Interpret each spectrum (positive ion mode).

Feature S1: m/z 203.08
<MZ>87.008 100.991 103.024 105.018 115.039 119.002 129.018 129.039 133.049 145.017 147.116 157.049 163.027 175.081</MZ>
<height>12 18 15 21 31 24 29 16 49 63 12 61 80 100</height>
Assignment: Low-mass fragments fit 157.049 C7H9O4+, 133.049 C5H9O4+, 129.018 C5H5O4+. RT = 2689 s

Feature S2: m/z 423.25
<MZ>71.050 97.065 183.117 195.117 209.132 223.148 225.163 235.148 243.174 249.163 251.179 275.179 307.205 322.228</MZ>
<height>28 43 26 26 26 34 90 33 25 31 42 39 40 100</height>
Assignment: Low-mass fragments fit 97.065 C6H9O+. RT = 2691 s

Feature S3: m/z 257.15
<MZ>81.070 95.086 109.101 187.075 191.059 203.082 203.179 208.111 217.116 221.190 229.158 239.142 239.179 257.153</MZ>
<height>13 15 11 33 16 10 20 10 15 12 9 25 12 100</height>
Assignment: Low-mass fragments fit 109.101 C8H13+, 95.086 C7H11+. RT = 2692 s

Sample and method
Organism: Aspergillus wentii
Mass spectrometer: Q Exactive
Data set: FAC-MS A terreus
